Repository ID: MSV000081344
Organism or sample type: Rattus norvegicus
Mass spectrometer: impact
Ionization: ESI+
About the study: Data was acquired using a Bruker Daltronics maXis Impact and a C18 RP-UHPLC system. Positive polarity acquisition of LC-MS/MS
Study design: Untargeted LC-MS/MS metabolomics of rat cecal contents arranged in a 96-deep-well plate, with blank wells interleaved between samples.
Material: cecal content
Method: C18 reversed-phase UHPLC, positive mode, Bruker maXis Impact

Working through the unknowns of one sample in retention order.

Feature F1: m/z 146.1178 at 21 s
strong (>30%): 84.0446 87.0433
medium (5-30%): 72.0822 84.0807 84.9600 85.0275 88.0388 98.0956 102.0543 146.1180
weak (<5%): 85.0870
Composition C7H16NO2+; not identified further. A better scan would help confirm this. Estimated probability 0.98.
Assigned peaks: 84.0446: C4H6NO+ (loss of C3H10O); 84.0807: C5H10N+ (loss of C2H6O2); 87.0433: C4H7O2+ (loss of C3H9N); 88.0388: C3H6NO2+ (loss of C4H10); 98.0956: C6H12N+ (loss of CH4O2); 102.0543: C4H8NO2+ (loss of C3H8); 146.1180: C7H16NO2+ (precursor)

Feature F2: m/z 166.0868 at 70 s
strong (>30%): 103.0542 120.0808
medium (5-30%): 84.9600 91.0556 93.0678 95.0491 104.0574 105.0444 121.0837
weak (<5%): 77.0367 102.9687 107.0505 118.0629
[M+H]+ of C9H11NO2; probably Phenylalanine, NC(Cc1ccccc1)C(=O)O or a near isomer. Likely class: Carboxylic acids and derivatives. Estimated probability 0.75.
Assigned peaks: 95.0491: C6H7O+ (loss of C3H5NO); 103.0542: C8H7+ (loss of CH5NO2); 120.0808: C8H10N+ (loss of CH2O2)
Ranked candidates for C9H11NO2 [M+H]+: Phenylalanine, NC(Cc1ccccc1)C(=O)O 45%; none of these 55%

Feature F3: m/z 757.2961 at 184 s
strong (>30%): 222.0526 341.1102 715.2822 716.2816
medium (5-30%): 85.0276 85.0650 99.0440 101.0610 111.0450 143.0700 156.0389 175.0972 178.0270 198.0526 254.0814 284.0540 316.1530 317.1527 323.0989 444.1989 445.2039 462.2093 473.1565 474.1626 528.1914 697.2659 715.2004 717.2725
By mass alone: 99.0440 C5H7O2+, 85.0650 C5H9O+.

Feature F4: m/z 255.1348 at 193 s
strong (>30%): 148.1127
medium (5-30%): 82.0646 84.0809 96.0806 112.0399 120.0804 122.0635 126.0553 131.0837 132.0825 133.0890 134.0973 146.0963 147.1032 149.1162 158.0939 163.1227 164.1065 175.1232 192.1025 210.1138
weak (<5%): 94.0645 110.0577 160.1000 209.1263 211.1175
C12H19N2O4+; most likely C12H18N2O4 as [M+H]+. No structure assigned. Estimated probability 0.89.
Assigned peaks: 82.0646: C5H8N+; 84.0809: C5H10N+; 94.0645: C6H8N+; 96.0806: C6H10N+; 112.0399: C5H6NO2+; 120.0804: C8H10N+; 126.0553: C6H8NO2+; 134.0973: C9H12N+; 146.0963: C10H12N+; 148.1127: C10H14N+; 163.1227: C10H15N2+ (loss of C2H4O4); 164.1065: C10H14NO+ (loss of C2H5NO3); 175.1232: C11H15N2+ (loss of CH4O4); 192.1025: C11H14NO2+ (loss of CH5NO2)
Ranked candidates for C12H18N2O4 [M+H]+: pyrraline, NC(CCCCn1c(C=O)ccc1CO)C(=O)O 30%; none of these 70%

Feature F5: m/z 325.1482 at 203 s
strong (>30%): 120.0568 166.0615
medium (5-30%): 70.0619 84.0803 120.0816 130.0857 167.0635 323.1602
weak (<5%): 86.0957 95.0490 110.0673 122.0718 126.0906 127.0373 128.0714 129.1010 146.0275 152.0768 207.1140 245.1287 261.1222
By mass alone: 120.0816 C8H10N+, 84.0803 C5H10N+.

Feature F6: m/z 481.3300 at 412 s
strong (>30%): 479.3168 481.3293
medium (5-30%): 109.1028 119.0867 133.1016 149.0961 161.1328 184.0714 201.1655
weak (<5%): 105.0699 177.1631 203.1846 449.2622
Tentative composition C24H50O7P+. Possibly formed in the source.
